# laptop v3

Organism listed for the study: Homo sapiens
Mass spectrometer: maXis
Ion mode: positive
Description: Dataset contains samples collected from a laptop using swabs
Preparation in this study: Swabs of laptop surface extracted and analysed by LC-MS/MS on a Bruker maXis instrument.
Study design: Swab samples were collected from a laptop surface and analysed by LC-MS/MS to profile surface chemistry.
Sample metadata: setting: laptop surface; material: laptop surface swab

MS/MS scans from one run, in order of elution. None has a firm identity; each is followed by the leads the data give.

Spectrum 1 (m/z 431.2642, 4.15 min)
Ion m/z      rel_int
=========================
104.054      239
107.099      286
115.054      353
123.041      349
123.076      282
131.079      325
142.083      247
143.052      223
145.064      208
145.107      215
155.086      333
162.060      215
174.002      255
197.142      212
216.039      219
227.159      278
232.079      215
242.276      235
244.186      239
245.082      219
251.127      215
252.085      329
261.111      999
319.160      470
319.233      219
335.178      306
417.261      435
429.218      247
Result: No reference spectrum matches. Formula: undetermined. Small ions: 155.086 C12H11+, 115.054 C9H7+.

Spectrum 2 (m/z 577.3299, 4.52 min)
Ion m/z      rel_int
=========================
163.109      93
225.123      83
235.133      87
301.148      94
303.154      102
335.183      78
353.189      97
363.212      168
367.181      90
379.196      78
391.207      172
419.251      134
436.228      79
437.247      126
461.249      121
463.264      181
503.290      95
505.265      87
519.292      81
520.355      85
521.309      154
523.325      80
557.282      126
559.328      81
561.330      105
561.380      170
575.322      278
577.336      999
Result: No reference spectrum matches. Formula: undetermined.

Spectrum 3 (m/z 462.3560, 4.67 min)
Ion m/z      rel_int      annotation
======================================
78.895       99
127.086      101
129.026      101
133.101      170          C10H13+
137.828      102
153.070      102          C12H9+
163.110      134
203.134      116
207.173      106
219.174      999          C15H23O+
226.136      113          C16H18O+•
231.063      113
247.088      101
254.145      113
254.177      101
266.174      196          C15H24NO3+
267.158      128          C15H23O4+
284.926      99
285.198      101
293.167      109
314.198      106
319.145      120
347.178      132
362.267      349          C22H36NO3+
363.269      264          C26H35O+
419.185      109
459.271      113
462.359      264          C28H48NO4+ (precursor)
Result: Best ion formula, uncertain: C28H48NO4+. This scan alone may not settle the call. Confidence 0.80.

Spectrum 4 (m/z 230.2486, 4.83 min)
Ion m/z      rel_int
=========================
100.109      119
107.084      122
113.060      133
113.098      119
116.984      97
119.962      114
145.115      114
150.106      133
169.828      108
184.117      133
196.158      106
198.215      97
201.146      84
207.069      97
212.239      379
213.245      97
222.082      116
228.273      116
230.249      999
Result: Best ion formula, uncertain: C14H32NO+. Much of the strong signal is not assigned to this ion.

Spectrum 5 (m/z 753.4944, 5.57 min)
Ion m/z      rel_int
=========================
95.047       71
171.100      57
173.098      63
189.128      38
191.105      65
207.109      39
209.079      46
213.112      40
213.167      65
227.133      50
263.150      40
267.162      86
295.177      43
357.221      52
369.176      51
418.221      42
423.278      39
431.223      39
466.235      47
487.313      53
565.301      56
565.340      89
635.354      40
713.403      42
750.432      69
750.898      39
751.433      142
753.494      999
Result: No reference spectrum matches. Formula: undetermined.

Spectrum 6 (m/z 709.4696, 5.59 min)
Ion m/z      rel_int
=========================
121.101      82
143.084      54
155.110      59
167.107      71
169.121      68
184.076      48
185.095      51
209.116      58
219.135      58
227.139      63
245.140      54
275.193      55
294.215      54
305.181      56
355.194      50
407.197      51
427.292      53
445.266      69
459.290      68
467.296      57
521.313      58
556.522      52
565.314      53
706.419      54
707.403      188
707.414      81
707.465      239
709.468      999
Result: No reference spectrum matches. Formula: undetermined. Small ions: 167.107 C10H15O2+, 121.101 C9H13+.

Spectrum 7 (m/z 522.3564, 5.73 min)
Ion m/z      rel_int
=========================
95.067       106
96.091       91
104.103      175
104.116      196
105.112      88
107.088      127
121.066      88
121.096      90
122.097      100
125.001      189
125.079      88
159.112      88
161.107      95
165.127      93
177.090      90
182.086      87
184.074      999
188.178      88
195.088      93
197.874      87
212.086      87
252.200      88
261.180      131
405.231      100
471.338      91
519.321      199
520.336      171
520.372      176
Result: Best ion formula, uncertain: C26H53NO7P+.

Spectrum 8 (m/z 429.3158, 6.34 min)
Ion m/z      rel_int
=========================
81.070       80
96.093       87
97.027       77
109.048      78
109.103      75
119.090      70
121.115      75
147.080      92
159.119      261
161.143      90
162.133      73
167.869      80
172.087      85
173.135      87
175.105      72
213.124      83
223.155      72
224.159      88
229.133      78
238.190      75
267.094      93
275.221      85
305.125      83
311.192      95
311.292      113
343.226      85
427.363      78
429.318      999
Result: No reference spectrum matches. Formula: undetermined. Small ions: 81.070 C6H9+.

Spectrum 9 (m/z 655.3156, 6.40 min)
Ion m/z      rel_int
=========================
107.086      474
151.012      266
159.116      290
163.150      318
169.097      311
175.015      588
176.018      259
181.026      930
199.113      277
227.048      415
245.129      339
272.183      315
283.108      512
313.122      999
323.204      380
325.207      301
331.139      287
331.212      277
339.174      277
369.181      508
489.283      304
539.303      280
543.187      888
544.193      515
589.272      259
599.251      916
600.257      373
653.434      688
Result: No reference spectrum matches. Formula: undetermined. Precursor loses C4H8 to 599.251, C12H20O10 to 331.212. Small ions: 159.116 C12H15+, 107.086 C8H11+.

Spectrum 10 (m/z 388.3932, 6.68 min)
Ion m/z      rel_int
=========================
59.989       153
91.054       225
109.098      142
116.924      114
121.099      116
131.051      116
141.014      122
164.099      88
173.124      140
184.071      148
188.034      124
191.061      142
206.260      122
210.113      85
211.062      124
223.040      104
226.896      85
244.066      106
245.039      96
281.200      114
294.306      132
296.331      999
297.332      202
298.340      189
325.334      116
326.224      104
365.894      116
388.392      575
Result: Tentatively N-Benzyldimethylstearyl ammonium, CCCCCCCCCCCCCCCCCC[N+](C)(C)Cc1ccccc1 or a related isomer (C27H50N, [M]+). Much of the strong signal is not assigned to this ion.

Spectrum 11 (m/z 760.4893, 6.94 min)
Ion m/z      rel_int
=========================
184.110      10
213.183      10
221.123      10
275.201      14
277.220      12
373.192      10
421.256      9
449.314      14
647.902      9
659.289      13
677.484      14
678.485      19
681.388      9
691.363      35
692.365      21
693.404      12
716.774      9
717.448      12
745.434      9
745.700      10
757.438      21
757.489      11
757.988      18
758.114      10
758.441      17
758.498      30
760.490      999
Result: Best ion formula, uncertain: C41H72NNaO8P+.

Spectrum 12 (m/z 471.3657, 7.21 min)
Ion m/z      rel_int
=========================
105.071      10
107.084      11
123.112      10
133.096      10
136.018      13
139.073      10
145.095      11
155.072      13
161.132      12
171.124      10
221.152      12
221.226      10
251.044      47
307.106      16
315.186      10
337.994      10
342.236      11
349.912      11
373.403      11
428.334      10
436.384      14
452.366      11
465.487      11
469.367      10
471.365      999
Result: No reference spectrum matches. Formula: undetermined. Small ions: 171.124 C7H15N4O+, 161.132 C12H17+, 105.071 C8H9+.

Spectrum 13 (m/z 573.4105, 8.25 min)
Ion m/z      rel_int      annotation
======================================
128.877      45
144.951      56
191.034      43           C10H7O4+
205.082      44
241.120      51           C14H18NaO2+
241.225      53
243.113      48
259.156      47
283.250      45
291.166      51
311.188      56
315.158      133
317.172      999          C17H26NaO4+
318.179      363          C17H27NaO4+•
319.190      183          C19H27O4+
319.239      53
332.180      48
335.178      55
336.189      43
429.350      48
505.393      68
517.419      49
557.437      43
567.600      44
571.391      86
571.398      94
571.695      42
573.415      295          C33H58NaO6+ (precursor)
Result: Best ion formula, uncertain: C33H58NaO6+. This scan alone may not settle the call. Confidence 0.69.

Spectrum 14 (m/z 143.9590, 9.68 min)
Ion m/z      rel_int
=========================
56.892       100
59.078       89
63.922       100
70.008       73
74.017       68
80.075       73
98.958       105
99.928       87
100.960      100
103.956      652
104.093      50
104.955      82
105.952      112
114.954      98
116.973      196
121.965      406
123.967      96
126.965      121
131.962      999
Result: Likely inorganic or metal-containing ion. Confidence 0.80.
